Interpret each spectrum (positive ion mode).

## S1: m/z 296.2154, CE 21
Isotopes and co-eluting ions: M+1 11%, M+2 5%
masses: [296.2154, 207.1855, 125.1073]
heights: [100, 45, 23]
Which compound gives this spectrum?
Tentative formulas, best first: C16H30N3S+ (score 0.88, explains 86%). If right, neutral C16H29N3S, [M+H]+. Under C16H30N3S+: peaks explained: 207.1855 C13H23N2+, 125.1073 C7H13N2+. It comes off at 21.2 min.

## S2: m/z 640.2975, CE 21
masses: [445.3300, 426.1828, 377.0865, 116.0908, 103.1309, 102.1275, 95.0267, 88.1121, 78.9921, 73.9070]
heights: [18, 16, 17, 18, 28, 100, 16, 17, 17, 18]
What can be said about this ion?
Unassigned. The spectrum may be mixed. It comes off at 21.2 min.

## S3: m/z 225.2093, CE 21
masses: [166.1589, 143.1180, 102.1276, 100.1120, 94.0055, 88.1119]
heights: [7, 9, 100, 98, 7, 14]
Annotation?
Not annotated. The spectrum may be mixed. It comes off at 21.2 min.

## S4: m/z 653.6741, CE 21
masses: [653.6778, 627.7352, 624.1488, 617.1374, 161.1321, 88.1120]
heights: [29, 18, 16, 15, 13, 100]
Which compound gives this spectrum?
Unknown. It comes off at 21.4 min.

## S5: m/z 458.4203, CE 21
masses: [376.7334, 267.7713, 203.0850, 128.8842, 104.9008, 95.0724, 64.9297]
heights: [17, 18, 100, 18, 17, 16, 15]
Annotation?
Ion formula probably C27H56NO4+. This scan alone may not settle the call. It comes off at 21.4 min.

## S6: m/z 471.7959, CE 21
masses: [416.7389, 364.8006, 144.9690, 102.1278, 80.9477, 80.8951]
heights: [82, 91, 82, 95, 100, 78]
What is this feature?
Likely inorganic or metal-containing ion. The spectrum may be mixed. It comes off at 21.7 min.

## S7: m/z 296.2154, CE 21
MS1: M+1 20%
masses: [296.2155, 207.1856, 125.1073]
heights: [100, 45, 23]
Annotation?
Tentative formulas, best first: C16H30N3S+ (score 0.82, explains 92%). If right, neutral C16H29N3S, [M+H]+. Under C16H30N3S+: peaks explained: 207.1856 C13H23N2+, 125.1073 C7H13N2+. It comes off at 21.8 min.

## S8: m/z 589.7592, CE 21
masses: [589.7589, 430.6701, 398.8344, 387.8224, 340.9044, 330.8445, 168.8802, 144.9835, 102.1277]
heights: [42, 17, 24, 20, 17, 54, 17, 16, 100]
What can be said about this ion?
Likely inorganic or metal-containing ion. The spectrum may be mixed. It comes off at 21.8 min.

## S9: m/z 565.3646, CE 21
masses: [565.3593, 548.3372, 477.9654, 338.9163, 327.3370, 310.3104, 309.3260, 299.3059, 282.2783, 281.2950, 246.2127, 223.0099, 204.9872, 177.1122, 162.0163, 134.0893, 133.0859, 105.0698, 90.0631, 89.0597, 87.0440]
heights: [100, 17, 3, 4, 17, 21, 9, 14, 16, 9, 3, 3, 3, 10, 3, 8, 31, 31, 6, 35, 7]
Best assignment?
Precursor loses NH3 to 548.3372. The spectrum may be mixed. It comes off at 21.9 min.

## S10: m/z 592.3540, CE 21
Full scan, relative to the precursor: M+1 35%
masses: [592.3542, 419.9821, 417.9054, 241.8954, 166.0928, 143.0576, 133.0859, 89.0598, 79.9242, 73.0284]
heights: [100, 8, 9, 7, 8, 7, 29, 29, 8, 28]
ann: ["C25H54NO14+ precursor", null, null, null, null, null, "C6H13O3+", "C4H9O2+", null, "C3H5O2+"]
Annotation?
The ion is C25H54NO14+. This scan alone may not settle the call. It comes off at 21.9 min.

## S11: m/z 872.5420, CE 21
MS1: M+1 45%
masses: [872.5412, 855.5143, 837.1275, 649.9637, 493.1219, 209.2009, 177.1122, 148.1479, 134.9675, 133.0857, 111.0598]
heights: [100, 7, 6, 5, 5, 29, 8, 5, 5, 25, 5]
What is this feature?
Precursor loses NH3 to 855.5143. It comes off at 22.0 min.

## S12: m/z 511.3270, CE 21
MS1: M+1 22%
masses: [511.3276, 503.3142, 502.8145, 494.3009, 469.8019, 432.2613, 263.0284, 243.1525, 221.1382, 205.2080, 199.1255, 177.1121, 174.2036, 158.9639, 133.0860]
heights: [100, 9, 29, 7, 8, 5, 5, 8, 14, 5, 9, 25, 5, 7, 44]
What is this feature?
Precursor loses NH3 to 494.3009. It comes off at 22.0 min.

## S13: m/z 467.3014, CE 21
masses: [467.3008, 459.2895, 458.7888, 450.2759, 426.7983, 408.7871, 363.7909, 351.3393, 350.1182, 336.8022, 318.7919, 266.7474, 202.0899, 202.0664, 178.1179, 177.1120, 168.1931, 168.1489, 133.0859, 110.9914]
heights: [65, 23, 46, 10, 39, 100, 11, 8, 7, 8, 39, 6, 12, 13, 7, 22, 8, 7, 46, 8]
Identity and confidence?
Not annotated. The spectrum may be mixed. It comes off at 22.0 min.

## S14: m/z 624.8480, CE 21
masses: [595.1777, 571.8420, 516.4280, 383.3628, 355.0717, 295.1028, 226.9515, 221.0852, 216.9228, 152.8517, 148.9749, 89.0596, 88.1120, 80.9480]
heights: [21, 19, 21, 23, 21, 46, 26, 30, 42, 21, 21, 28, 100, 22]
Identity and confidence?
Not annotated. The spectrum may be mixed. It comes off at 22.0 min.

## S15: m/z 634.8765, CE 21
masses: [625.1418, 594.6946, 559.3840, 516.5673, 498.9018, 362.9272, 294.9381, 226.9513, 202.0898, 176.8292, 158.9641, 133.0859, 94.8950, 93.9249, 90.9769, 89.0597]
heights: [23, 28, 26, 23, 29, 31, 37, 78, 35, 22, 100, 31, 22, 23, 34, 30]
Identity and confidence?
Likely inorganic or metal-containing ion. It comes off at 22.1 min.

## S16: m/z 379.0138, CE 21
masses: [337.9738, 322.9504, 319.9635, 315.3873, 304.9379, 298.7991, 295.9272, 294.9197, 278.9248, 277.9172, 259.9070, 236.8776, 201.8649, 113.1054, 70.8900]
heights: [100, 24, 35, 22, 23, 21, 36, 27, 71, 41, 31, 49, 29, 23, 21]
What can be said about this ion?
Likely inorganic or metal-containing ion. The spectrum may be mixed. It comes off at 22.2 min.

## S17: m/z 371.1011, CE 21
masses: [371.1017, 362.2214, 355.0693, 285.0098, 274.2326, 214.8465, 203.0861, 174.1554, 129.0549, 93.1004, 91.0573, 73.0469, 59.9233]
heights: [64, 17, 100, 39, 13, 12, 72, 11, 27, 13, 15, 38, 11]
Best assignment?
Likely siloxane background ion. The spectrum may be mixed. It comes off at 22.3 min.

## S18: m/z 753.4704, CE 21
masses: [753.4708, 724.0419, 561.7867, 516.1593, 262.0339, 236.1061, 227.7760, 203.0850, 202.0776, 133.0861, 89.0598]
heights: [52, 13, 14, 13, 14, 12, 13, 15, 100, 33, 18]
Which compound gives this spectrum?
Unassigned. It comes off at 22.3 min.

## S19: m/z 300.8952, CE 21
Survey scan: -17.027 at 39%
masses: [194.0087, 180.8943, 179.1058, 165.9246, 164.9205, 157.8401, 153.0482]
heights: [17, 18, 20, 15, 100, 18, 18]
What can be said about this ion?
Likely inorganic or metal-containing ion. It comes off at 22.3 min.

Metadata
Organism: Homo sapiens; human cytomegalovirus
MS platform: Thermo Orbitrap Exploris 240
Preparation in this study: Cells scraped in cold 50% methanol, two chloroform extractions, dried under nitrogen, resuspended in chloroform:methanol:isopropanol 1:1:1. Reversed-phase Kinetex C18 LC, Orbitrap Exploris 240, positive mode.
Material: cultured primary fibroblast cells
Treatment: HCMV infection with vehicle (water)
Strain: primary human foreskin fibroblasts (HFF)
Method: positive mode, reversed phase C18
Time: 72 hours post infection
Data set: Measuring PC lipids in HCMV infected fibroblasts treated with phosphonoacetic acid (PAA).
